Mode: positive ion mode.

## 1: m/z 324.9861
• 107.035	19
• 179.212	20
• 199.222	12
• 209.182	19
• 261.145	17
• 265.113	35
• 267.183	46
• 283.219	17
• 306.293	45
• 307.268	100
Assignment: Low-mass fragments fit 107.035 C4H3N4+. Eluted at 716 s.

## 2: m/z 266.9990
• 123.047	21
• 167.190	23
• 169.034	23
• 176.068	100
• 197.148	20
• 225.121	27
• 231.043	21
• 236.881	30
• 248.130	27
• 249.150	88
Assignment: Likely inorganic or metal-containing ion. This scan alone may not settle the call. (p = 0.78). Eluted at 785 s.

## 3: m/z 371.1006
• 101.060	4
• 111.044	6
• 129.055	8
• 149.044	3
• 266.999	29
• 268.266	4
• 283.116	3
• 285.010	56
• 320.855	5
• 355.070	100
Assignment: Low-mass fragments fit 129.055 C6H9O3+, 111.044 C6H7O2+. Eluted at 792 s.

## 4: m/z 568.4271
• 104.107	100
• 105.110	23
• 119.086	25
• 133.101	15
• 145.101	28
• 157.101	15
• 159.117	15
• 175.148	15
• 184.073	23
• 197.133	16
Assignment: Candidate ion formulas, none certain: C36H59NO2P+ (89% of fragment height). Low-mass fragments fit 159.117 C12H15+, 157.101 C12H13+, 145.101 C11H13+, 133.101 C10H13+, 119.086 C9H11+, 104.107 C5H14NO+. Commonly read as 104.107 (choline), though other structures fit. Eluted at 877 s.

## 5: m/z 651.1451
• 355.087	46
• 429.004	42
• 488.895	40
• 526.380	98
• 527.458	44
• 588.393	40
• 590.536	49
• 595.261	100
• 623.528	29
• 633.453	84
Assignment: Likely siloxane background ion. This scan alone may not settle the call. (p = 0.93). Eluted at 908 s.

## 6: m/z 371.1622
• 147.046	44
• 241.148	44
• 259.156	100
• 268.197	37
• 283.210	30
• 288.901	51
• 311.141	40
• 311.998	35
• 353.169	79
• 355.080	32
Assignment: Mass differences fit C2H4O2 to 311.141. Eluted at 2029 s.

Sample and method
Organism: Homo sapiens
Acquired on: LTQ Velos ETD
Clinical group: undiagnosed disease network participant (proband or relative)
Material: blood plasma
Method: LC-MS/MS lipidomics positive mode
Project: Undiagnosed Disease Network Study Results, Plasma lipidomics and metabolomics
